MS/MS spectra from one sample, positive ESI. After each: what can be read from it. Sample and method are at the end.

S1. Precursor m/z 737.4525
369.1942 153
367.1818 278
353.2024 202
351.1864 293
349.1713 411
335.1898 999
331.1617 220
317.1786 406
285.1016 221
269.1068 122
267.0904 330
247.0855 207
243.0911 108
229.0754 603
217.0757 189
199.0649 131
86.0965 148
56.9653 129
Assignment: Low-mass fragments fit 86.0965 C5H12N+. No confident formula. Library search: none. It comes off at 351 s.

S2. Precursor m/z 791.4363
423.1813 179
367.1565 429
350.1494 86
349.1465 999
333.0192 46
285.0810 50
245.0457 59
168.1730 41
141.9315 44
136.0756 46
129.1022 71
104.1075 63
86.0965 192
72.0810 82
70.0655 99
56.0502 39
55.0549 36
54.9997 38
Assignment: Low-mass fragments fit 129.1022 C6H13N2O+, 104.1075 C5H14NO+, 86.0965 C5H12N+, 72.0810 C4H10N+, 70.0655 C4H8N+. Often a marker: 86.0965 (leucine or isoleucine immonium); isomers are possible. No confident formula. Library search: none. It comes off at 363 s.

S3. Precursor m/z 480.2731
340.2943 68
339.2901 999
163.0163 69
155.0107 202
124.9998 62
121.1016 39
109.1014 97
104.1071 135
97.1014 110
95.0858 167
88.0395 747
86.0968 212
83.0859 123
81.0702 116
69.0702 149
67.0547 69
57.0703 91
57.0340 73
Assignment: Tentative formulas, best first: C22H43NO8P+ (96% of fragment height). If right, neutral C22H42NO8P, [M+H]+. If C22H43NO8P+: fragment formulas: 339.2901 C21H39O3+, 163.0163 C5H8O4P+, 155.0107 C3H8O5P+, 124.9998 C2H6O4P+, 109.1014 C8H13+, 104.1071 C5H14NO+, 97.1014 C7H13+, 95.0858 C7H11+, 88.0395 C3H6NO2+, 86.0968 C5H12N+, 83.0859 C6H11+, 81.0702 C6H9+, 69.0702 C5H9+, 67.0547 C5H7+, 57.0703 C4H9+, 57.0340 C3H5O+. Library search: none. It comes off at 374 s.

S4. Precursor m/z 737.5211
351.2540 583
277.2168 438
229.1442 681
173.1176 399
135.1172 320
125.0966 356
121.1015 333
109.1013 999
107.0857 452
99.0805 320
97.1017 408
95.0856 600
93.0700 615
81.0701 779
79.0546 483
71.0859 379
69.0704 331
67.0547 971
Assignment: Low-mass fragments fit 173.1176 C9H17O3+, 135.1172 C10H15+, 125.0966 C8H13O+, 121.1015 C9H13+, 109.1013 C8H13+, 107.0857 C8H11+, 99.0805 C6H11O+, 97.1017 C7H13+, 95.0856 C7H11+, 93.0700 C7H9+, 81.0701 C6H9+, 79.0546 C6H7+, 71.0859 C5H11+, 69.0704 C5H9+, 67.0547 C5H7+. No confident formula. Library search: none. It comes off at 361 s.

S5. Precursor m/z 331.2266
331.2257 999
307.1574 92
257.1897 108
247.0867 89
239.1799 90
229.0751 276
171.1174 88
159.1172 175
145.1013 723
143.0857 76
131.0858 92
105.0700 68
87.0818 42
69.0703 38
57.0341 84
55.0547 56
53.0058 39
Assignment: Likely formula C21H30O3 ([M+H]+, ion C21H31O3+). Estimated probability 0.76. It comes off at 342 s.
Assigned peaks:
  331.2257 = precursor
  257.1897 = C18H25O+
  239.1799 = C18H23+
  171.1174 = C13H15+
  159.1172 = C12H15+
  145.1013 = C11H13+
  143.0857 = C11H11+
  131.0858 = C10H11+
  105.0700 = C8H9+
  69.0703 = C5H9+
  57.0341 = C3H5O+
  55.0547 = C4H7+

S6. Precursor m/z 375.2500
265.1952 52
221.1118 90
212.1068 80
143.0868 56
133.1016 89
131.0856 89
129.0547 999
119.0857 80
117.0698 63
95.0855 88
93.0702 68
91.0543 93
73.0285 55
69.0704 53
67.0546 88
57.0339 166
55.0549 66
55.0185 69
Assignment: Best ion formula, uncertain: C21H36NaO4+. Another ion of the same compound would help confirm this. Estimated probability 0.52. It comes off at 340 s.
Assigned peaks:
  265.1952 = C20H25+
  133.1016 = C10H13+
  131.0856 = C10H11+
  129.0547 = C6H9O3+
  119.0857 = C9H11+
  117.0698 = C9H9+
  95.0855 = C7H11+
  93.0702 = C7H9+
  91.0543 = C7H7+
  73.0285 = C3H5O2+
  69.0704 = C5H9+
  67.0546 = C5H7+
  57.0339 = C3H5O+
  55.0549 = C4H7+
  55.0185 = C3H3O+

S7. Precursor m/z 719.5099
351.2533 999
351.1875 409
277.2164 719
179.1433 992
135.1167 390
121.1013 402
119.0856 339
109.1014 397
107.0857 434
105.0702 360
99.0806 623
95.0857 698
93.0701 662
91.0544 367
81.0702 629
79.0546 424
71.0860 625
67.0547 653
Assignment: Low-mass fragments fit 135.1167 C10H15+, 121.1013 C9H13+, 119.0856 C9H11+, 109.1014 C8H13+, 107.0857 C8H11+, 105.0702 C8H9+, 99.0806 C6H11O+, 95.0857 C7H11+, 93.0701 C7H9+, 91.0544 C7H7+, 81.0702 C6H9+, 79.0546 C6H7+, 71.0860 C5H11+, 67.0547 C5H7+. Often a marker: 91.0544 (benzyl or tropylium); isomers are possible. No confident formula. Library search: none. It comes off at 360 s.

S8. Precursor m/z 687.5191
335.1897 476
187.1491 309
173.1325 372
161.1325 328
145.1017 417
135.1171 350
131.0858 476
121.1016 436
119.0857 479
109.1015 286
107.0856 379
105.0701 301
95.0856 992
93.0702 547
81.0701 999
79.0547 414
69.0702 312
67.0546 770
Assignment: Low-mass fragments fit 173.1325 C13H17+, 161.1325 C12H17+, 145.1017 C11H13+, 135.1171 C10H15+, 131.0858 C10H11+, 121.1016 C9H13+, 119.0857 C9H11+, 109.1015 C8H13+, 107.0856 C8H11+, 105.0701 C8H9+, 95.0856 C7H11+, 93.0702 C7H9+, 81.0701 C6H9+, 79.0547 C6H7+, 69.0702 C5H9+, 67.0546 C5H7+. No confident formula. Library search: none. It comes off at 351 s.

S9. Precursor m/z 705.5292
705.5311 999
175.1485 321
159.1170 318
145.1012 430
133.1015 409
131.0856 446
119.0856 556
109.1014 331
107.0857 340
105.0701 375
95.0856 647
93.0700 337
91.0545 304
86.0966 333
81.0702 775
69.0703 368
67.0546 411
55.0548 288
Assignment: Low-mass fragments fit 159.1170 C12H15+, 145.1012 C11H13+, 133.1015 C10H13+, 131.0856 C10H11+, 119.0856 C9H11+, 109.1014 C8H13+, 107.0857 C8H11+, 105.0701 C8H9+, 95.0856 C7H11+, 93.0700 C7H9+, 91.0545 C7H7+, 86.0966 C5H12N+, 81.0702 C6H9+, 69.0703 C5H9+, 67.0546 C5H7+, 55.0548 C4H7+. Often a marker: 91.0545 (benzyl or tropylium), 86.0966 (leucine or isoleucine immonium); isomers are possible. No confident formula. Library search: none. It comes off at 352 s.

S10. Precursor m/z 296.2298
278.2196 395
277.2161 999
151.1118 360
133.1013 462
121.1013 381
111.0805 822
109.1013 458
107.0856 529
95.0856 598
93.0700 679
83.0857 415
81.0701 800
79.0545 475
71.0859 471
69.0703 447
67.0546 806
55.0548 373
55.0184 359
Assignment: Ion formula C18H31O3+; adduct and structure open. The selected precursor is its M+1 isotope peak. Estimated probability 0.90. It comes off at 337 s.

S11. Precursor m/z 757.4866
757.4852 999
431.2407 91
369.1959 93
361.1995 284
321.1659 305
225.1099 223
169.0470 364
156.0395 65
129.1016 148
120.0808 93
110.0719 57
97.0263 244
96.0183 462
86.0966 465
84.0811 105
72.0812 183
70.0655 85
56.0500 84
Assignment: Low-mass fragments fit 120.0808 C8H10N+, 86.0966 C5H12N+, 84.0811 C5H10N+, 72.0812 C4H10N+, 70.0655 C4H8N+, 56.0500 C3H6N+. Often a marker: 120.0808 (phenylalanine immonium), 86.0966 (leucine or isoleucine immonium), 84.0811 (lysine or pipecolate immonium); isomers are possible. No confident formula. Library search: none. It comes off at 341 s.

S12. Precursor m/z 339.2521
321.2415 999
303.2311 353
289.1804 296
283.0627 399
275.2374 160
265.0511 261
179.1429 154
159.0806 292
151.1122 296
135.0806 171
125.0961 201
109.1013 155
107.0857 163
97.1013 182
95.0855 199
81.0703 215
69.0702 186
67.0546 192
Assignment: Likely formula C20H34O4 ([M+H]+, ion C20H35O4+). Estimated probability 0.85. It comes off at 342 s.
Assigned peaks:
  275.2374 = C19H31O+
  179.1429 = C12H19O+
  159.0806 = C11H11O+
  151.1122 = C10H15O+
  135.0806 = C9H11O+
  125.0961 = C8H13O+
  109.1013 = C8H13+
  107.0857 = C8H11+
  97.1013 = C7H13+
  95.0855 = C7H11+
  81.0703 = C6H9+
  69.0702 = C5H9+
  67.0546 = C5H7+

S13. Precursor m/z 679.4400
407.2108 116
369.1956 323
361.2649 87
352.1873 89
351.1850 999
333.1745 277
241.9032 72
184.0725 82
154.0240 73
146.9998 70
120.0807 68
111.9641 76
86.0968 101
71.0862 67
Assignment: Low-mass fragments fit 120.0807 C8H10N+, 86.0968 C5H12N+. No confident formula. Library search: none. It comes off at 371 s.

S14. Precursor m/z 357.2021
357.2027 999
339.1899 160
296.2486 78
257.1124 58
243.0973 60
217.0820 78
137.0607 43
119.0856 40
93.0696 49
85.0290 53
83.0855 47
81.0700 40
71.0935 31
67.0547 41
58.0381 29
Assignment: Low-mass fragments fit 119.0856 C9H11+, 93.0696 C7H9+, 85.0290 C4H5O2+, 83.0855 C6H11+, 81.0700 C6H9+, 67.0547 C5H7+. No confident formula. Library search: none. It comes off at 336 s.

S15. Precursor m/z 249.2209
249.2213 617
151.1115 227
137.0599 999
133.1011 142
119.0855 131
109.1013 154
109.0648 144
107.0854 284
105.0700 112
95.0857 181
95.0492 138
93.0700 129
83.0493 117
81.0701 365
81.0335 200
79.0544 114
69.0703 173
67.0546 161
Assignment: Ion formula C17H29O+; adduct and structure open. Estimated probability 0.97. It comes off at 366 s.
Assigned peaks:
  249.2213 = precursor
  151.1115 = C10H15O+
  133.1011 = C10H13+
  119.0855 = C9H11+
  109.1013 = C8H13+
  109.0648 = C7H9O+
  107.0854 = C8H11+
  105.0700 = C8H9+
  95.0857 = C7H11+
  95.0492 = C6H7O+
  93.0700 = C7H9+
  83.0493 = C5H7O+
  81.0701 = C6H9+
  81.0335 = C5H5O+
  79.0544 = C6H7+
  69.0703 = C5H9+
  67.0546 = C5H7+

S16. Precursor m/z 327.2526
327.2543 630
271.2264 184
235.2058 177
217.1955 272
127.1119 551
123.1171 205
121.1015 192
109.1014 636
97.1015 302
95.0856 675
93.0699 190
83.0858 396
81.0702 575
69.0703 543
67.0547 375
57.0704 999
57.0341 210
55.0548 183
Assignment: A weak lead: MG 16:1;O, C19H36O5, [M+H-H2O]+. Estimated probability 0.55. It comes off at 358 s.
Assigned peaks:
  327.2543 = precursor
  271.2264 = C16H31O3+
  235.2058 = C16H27O+
  217.1955 = C16H25+
  127.1119 = C8H15O+
  123.1171 = C9H15+
  121.1015 = C9H13+
  109.1014 = C8H13+
  97.1015 = C7H13+
  95.0856 = C7H11+
  93.0699 = C7H9+
  83.0858 = C6H11+
  81.0702 = C6H9+
  69.0703 = C5H9+
  67.0547 = C5H7+
  57.0704 = C4H9+
  57.0341 = C3H5O+
  55.0548 = C4H7+

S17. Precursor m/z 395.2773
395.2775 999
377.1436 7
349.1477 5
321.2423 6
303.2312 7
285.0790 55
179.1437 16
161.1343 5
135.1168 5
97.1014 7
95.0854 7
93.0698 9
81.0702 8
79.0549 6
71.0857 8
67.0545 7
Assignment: Low-mass fragments fit 135.1168 C10H15+, 97.1014 C7H13+, 95.0854 C7H11+, 93.0698 C7H9+, 81.0702 C6H9+, 79.0549 C6H7+, 71.0857 C5H11+, 67.0545 C5H7+. No confident formula. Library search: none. It comes off at 360 s.

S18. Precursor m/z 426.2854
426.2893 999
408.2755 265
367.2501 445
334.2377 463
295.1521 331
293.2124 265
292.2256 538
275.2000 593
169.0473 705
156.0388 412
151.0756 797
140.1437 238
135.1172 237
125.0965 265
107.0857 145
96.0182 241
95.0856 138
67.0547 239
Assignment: Neutral losses: H2O to 408.2755. Low-mass fragments fit 140.1437 C9H18N+, 135.1172 C10H15+, 125.0965 C8H13O+, 107.0857 C8H11+, 95.0856 C7H11+, 67.0547 C5H7+. No confident formula. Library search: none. It comes off at 338 s.

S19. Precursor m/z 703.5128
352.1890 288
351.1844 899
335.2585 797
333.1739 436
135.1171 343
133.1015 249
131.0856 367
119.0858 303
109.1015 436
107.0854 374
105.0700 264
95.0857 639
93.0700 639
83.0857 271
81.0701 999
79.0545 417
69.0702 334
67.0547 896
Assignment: Low-mass fragments fit 135.1171 C10H15+, 133.1015 C10H13+, 131.0856 C10H11+, 119.0858 C9H11+, 109.1015 C8H13+, 107.0854 C8H11+, 105.0700 C8H9+, 95.0857 C7H11+, 93.0700 C7H9+, 83.0857 C6H11+, 81.0701 C6H9+, 79.0545 C6H7+, 69.0702 C5H9+, 67.0547 C5H7+. No confident formula. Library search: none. It comes off at 360 s.

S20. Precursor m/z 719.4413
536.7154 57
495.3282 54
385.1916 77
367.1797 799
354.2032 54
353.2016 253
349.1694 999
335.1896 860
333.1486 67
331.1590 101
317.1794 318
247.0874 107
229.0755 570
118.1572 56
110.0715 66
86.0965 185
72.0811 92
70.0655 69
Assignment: Low-mass fragments fit 110.0715 C5H8N3+, 86.0965 C5H12N+, 72.0811 C4H10N+, 70.0655 C4H8N+. Often a marker: 86.0965 (leucine or isoleucine immonium); isomers are possible. No confident formula. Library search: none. It comes off at 351 s.

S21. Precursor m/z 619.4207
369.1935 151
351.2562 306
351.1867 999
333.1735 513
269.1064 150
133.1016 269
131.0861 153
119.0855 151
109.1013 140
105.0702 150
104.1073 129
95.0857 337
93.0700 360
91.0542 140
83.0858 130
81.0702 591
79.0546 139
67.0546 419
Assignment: Ion formula C36H59O8+; adduct and structure open. Estimated probability 0.92. It comes off at 361 s.
Assigned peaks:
  133.1016 = C10H13+
  131.0861 = C10H11+
  119.0855 = C9H11+
  109.1013 = C8H13+
  105.0702 = C8H9+
  95.0857 = C7H11+
  93.0700 = C7H9+
  91.0542 = C7H7+
  83.0858 = C6H11+
  81.0702 = C6H9+
  79.0546 = C6H7+
  67.0546 = C5H7+

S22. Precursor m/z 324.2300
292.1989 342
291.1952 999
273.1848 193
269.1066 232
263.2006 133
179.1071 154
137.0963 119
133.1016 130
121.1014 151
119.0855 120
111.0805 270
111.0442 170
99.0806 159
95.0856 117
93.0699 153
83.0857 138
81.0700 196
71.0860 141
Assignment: Low-mass fragments fit 137.0963 C9H13O+, 133.1016 C10H13+, 121.1014 C9H13+, 119.0855 C9H11+, 111.0805 C7H11O+, 111.0442 C6H7O2+, 99.0806 C6H11O+, 95.0856 C7H11+, 93.0699 C7H9+, 83.0857 C6H11+, 81.0700 C6H9+, 71.0860 C5H11+. No confident formula. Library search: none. It comes off at 364 s.

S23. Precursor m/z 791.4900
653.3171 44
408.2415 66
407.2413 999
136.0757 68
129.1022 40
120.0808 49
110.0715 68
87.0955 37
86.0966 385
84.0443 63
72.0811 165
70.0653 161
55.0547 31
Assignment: Low-mass fragments fit 136.0757 C8H10NO+, 110.0715 C5H8N3+, 86.0966 C5H12N+, 84.0443 C4H6NO+, 72.0811 C4H10N+, 70.0653 C4H8N+. Often a marker: 86.0966 (leucine or isoleucine immonium), 70.0653 (proline immonium); isomers are possible. No confident formula. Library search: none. It comes off at 337 s.

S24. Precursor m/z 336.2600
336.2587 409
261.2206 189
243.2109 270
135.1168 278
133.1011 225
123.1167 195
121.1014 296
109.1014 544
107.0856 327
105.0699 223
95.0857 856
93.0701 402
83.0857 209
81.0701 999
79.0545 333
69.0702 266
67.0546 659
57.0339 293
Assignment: Low-mass fragments fit 135.1168 C10H15+, 133.1011 C10H13+, 123.1167 C9H15+, 121.1014 C9H13+, 109.1014 C8H13+, 107.0856 C8H11+, 105.0699 C8H9+, 95.0857 C7H11+, 93.0701 C7H9+, 83.0857 C6H11+, 81.0701 C6H9+, 79.0545 C6H7+, 69.0702 C5H9+, 67.0546 C5H7+, 57.0339 C3H5O+. No confident formula. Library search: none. It comes off at 365 s.

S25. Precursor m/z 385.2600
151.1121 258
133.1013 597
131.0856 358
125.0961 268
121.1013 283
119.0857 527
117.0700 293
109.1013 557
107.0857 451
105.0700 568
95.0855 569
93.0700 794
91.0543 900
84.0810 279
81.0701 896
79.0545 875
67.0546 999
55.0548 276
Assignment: Tentative formulas, best first: C22H33N4O2+ (96% of fragment height). If right, neutral C22H32N4O2, [M+H]+. If C22H33N4O2+: fragment formulas: 151.1121 C10H15O+, 133.1013 C10H13+, 131.0856 C10H11+, 125.0961 C8H13O+, 121.1013 C9H13+, 119.0857 C9H11+, 117.0700 C9H9+, 109.1013 C8H13+, 107.0857 C8H11+, 105.0700 C8H9+, 95.0855 C7H11+, 93.0700 C7H9+, 91.0543 C7H7+, 84.0810 C5H10N+, 81.0701 C6H9+, 79.0545 C6H7+, 67.0546 C5H7+, 55.0548 C4H7+. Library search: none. It comes off at 354 s.

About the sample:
Source: Mus musculus
MS platform: Q Exactive
Method: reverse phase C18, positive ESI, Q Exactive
Material: ileum
Extract: methanol-water (1:1)
Data set: ABX 3D Mouse Plates 1-16
